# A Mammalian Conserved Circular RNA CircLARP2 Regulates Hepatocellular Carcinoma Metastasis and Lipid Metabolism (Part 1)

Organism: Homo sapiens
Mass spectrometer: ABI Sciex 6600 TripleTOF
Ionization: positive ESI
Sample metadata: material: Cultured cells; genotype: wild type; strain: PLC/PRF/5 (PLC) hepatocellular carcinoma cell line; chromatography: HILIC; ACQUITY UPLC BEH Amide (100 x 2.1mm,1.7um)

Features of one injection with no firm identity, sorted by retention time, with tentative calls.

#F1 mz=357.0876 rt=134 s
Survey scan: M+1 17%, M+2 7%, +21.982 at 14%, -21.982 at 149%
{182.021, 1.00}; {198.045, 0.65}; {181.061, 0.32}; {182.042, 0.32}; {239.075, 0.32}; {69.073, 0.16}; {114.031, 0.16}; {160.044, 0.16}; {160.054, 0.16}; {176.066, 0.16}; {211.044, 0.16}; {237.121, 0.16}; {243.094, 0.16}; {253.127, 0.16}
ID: [M+Na]+ of C16H18N2O4S; a weak lead is Penicillin G, CC1(C)SC2C(NC(=O)Cc3ccccc3)C(=O)N2C1C(=O)O or something close to it. This scan alone may not settle the call. (p = 0.52).
Peaks:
  114.031 = C6H5NNa+
  160.044 = C6H10NO2S+
  182.021 = C9H5NNaO2+
  182.042 = C6H9NNaO4+
Structure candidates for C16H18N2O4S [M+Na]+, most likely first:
  Penicillin G, CC1(C)SC2C(NC(=O)Cc3ccccc3)C(=O)N2C1C(=O)O 0.52
  Cc1ccc(C(=O)NC2C(=O)N3C2SC(C)(C)C3C(=O)O)cc1 0.05
  none of these 0.43

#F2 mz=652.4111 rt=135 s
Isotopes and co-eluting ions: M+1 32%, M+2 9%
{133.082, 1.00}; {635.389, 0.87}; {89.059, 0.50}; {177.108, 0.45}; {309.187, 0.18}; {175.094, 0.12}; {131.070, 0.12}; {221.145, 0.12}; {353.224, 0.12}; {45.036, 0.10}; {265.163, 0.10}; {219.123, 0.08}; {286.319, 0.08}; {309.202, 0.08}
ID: Composition C28H62NO15+; not identified further. This scan alone may not settle the call. (p = 0.94).
Peaks:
  89.059 = C4H9O2+
  131.070 = C6H11O3+
  219.123 = C10H19O5+
  265.163 = C12H25O6+
  309.187 = C14H29O7+
  353.224 = C27H29+
  635.389 = C28H59O15+ loss of NH3

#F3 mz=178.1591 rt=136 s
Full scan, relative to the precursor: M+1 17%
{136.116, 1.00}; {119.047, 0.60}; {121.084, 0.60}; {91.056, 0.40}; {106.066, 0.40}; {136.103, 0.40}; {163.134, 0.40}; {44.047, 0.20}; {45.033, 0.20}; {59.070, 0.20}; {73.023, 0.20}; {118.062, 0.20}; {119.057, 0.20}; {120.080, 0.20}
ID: Composition C12H20N+; not identified further. This scan alone may not settle the call.

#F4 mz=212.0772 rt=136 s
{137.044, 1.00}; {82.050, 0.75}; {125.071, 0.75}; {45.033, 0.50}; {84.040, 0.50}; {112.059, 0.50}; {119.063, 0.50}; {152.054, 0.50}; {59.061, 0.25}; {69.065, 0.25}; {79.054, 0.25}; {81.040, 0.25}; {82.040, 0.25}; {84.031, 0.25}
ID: Tentative composition C7H10N5O3+. The call may need more than this one scan. The spectrum may be mixed.

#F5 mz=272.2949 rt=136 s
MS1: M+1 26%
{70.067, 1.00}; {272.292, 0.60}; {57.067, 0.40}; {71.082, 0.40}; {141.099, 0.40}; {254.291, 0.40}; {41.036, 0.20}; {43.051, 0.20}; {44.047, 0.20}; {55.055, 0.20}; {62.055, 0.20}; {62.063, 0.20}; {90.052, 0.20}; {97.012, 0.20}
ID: Tentative composition C17H38NO+. Some main peaks are unassigned, so the spectrum may be mixed.

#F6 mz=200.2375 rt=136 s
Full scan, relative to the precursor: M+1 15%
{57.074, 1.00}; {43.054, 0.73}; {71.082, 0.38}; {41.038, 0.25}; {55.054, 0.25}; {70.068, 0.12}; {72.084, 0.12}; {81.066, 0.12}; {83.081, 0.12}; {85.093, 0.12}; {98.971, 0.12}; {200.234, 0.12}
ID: Tentative composition C13H30N+. This scan alone may not settle the call. Some main peaks are unassigned, so the spectrum may be mixed.

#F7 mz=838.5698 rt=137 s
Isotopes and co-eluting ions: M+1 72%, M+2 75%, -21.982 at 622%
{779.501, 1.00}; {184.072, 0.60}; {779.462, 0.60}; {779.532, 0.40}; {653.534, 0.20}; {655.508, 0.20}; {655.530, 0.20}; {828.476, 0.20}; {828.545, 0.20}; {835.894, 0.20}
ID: Tentative composition C45H86KNO8P+.
Peaks:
  779.501 = C42H77KO8P+ loss of C3H9N
  779.532 = C43H81KO7P+ loss of C2H5NO

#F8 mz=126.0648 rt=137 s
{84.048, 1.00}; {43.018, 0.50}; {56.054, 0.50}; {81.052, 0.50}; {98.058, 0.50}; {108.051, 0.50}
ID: Tentative composition C5H8N3O+. This scan alone may not settle the call. Some main peaks are unassigned, so the spectrum may be mixed. The spectrum may be mixed.

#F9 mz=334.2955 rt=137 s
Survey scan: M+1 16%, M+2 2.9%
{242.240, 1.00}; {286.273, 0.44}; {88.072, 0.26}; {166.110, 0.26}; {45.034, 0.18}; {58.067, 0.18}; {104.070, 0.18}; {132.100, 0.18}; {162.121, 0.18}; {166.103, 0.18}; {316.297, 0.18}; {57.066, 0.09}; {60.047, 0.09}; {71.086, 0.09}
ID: Composition C18H40NO4+; not identified further. This scan alone may not settle the call.

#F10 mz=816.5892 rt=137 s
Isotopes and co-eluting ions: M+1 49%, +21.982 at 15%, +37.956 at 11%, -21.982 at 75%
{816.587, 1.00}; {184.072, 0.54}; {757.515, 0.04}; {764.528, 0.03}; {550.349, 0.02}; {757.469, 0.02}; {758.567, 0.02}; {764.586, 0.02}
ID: Tentative composition C46H84NNaO7P+. Another ion of the same compound would help confirm this. (p = 0.86).
Peaks:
  757.515 = C43H75NaO7P+ loss of C3H9N
  816.587 = precursor

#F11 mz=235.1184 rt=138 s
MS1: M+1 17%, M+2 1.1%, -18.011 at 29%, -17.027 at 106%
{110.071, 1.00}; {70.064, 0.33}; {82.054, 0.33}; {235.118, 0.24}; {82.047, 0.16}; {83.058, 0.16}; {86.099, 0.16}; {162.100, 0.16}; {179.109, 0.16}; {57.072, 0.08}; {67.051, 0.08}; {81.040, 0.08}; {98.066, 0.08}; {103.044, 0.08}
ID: Tentatively Cyclo(his-pro), O=C1C(Cc2cnc[nH]2)N=C(O)C2CCCN12 (C11H14N4O2, [M+H]+). This scan alone may not settle the call. (p = 0.52).
Peaks:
  70.064 = C4H8N+
  110.071 = C5H8N3+
  235.118 = precursor
Structure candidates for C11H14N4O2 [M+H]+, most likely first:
  Cyclo(his-pro), O=C1C(Cc2cnc[nH]2)N=C(O)C2CCCN12 0.52
  none of these 0.48

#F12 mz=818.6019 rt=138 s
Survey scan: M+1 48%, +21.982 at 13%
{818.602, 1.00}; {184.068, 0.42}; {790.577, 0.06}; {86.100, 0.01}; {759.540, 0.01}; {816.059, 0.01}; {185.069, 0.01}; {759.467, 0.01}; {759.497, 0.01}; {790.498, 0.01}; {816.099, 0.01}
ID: Tentative composition C48H85NO7P+.

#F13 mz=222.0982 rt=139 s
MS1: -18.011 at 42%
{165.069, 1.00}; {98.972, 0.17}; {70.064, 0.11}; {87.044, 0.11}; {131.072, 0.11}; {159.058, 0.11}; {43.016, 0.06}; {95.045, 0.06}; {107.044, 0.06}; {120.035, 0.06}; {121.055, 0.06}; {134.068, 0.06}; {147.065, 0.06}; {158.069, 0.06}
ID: Fragments with one fitting formula: 87.044 C4H7O2+, 70.064 C4H8N+.

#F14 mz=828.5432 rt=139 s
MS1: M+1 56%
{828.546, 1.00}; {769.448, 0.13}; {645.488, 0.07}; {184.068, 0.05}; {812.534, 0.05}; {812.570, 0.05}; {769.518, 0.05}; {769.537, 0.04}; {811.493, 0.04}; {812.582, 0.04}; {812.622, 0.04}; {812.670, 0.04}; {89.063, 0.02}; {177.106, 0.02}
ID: Tentative composition C46H80NNaO8P+. Another ion of the same compound would help confirm this.

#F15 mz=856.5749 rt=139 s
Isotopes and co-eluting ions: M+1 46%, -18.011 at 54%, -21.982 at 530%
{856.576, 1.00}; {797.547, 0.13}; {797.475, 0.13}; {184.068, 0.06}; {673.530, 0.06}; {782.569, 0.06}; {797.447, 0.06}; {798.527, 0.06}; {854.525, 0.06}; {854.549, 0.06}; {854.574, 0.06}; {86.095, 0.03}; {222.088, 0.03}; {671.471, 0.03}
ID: Tentative composition C48H84NNaO8P+. Another ion of the same compound would help confirm this.

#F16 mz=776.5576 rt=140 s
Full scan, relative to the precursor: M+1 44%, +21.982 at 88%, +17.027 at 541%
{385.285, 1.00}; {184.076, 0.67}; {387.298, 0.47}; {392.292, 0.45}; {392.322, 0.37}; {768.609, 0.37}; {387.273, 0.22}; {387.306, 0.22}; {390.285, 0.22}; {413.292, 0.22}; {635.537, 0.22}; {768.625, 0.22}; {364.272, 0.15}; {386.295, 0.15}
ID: Tentative composition C45H79NO7P+. Class: Glycerophospholipids. (p = 0.74).
Peaks:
  184.076 = C12H10NO+

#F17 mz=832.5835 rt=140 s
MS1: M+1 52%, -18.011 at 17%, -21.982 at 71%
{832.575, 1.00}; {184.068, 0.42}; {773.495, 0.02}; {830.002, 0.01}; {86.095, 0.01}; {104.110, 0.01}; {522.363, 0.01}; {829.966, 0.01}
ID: Composition C48H83NO8P+; not identified further. This scan alone may not settle the call.

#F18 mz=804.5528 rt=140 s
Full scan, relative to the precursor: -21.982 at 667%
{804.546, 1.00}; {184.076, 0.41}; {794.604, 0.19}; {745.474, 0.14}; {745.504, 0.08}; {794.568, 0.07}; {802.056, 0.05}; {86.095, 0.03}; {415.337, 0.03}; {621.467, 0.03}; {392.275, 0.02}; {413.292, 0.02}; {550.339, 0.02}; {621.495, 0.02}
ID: C46H79NO8P+; most likely C46H78NO8P as [M+H]+. No structure assigned. (p = 0.71).
Peaks:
  184.076 = C12H10NO+
  745.474 = C43H70O8P+ loss of C3H9N
  804.546 = precursor

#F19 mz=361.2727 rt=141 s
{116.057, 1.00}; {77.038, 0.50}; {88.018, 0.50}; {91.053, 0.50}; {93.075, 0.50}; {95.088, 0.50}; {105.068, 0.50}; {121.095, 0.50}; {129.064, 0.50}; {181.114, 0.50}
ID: Tentative composition C23H37O3+. This scan alone may not settle the call. Some main peaks are unassigned, so the spectrum may be mixed.

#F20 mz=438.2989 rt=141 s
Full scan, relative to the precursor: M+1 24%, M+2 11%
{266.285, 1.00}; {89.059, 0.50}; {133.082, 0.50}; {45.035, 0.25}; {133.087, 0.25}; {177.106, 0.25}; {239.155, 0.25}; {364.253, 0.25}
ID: Composition C21H45NO6P+; not identified further. This scan alone may not settle the call. (p = 0.91).
Peaks:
  266.285 = C18H36N+

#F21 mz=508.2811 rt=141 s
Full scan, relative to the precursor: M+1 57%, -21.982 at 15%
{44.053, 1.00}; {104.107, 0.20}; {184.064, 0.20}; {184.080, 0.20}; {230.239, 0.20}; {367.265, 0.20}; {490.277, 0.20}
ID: Precursor loses C2H8NO4P to 367.265. Fragments with one fitting formula: 104.107 C5H14NO+.

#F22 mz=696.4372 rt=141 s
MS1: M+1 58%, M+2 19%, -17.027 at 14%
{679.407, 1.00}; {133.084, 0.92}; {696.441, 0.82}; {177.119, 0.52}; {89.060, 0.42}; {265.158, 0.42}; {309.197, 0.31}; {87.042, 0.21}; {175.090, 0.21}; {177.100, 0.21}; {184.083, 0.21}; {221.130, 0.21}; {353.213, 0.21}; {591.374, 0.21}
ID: Tentative composition C30H66NO16+.

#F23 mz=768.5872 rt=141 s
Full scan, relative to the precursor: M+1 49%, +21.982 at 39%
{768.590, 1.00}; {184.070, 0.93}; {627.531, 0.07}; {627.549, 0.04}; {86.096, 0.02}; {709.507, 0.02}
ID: Composition C44H83NO7P+; not identified further. This scan alone may not settle the call.

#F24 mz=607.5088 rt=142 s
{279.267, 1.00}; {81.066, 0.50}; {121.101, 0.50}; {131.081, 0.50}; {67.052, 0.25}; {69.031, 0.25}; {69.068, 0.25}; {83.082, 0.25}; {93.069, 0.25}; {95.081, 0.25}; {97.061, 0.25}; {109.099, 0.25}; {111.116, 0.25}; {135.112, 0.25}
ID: Fragments with one fitting formula: 135.112 C5H15N2O2+, 121.101 C9H13+, 111.116 C8H15+.

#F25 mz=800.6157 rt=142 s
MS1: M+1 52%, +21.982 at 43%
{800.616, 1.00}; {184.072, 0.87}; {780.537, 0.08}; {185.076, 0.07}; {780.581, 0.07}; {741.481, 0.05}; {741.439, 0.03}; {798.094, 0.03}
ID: Composition C45H87NO8P+; not identified further. Class: Glycerophospholipids. This scan alone may not settle the call. (p = 0.90).
Peaks:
  184.072 = C5H15NO4P+
  800.616 = precursor

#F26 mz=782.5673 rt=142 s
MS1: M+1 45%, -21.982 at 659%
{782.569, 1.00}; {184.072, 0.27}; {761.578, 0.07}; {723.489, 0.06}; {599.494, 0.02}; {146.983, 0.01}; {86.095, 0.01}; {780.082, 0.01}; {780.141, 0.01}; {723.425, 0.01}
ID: Tentative composition C42H82NNaO8P+. (p = 0.64).
Peaks:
  146.983 = C4H4O4P+
  723.489 = C39H73NaO8P+ loss of C3H9N
  782.569 = precursor

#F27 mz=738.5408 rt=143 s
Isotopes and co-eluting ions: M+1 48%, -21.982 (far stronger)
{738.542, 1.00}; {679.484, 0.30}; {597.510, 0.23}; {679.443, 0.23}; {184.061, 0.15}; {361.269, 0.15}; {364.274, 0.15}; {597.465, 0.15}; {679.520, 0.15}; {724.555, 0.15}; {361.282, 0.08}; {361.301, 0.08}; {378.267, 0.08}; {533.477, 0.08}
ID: Likely the lipid PC O-32:2 (C40H78NO7P, [M+Na]+). Another ion of the same compound would help confirm this. (p = 0.72).
Peaks:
  184.061 = C8H10NO4+
  361.269 = C21H38NaO3+
  738.542 = precursor

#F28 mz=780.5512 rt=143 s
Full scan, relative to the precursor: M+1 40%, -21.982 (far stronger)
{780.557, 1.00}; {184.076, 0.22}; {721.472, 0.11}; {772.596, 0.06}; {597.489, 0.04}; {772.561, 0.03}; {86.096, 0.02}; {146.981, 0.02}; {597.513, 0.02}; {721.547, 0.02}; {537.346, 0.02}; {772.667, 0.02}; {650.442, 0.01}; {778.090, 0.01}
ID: C44H79NO8P+; most likely C44H78NO8P as [M+H]+. No structure assigned. Class: Glycerophospholipids. (p = 0.76).
Peaks:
  86.096 = C5H12N+
  184.076 = C12H10NO+
  780.557 = precursor

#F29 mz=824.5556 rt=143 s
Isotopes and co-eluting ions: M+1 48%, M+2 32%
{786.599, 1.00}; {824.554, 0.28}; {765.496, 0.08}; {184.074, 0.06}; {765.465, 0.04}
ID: Composition C44H84KNO8P+; not identified further. Another ion of the same compound would help confirm this. Some main peaks are unassigned, so the spectrum may be mixed.
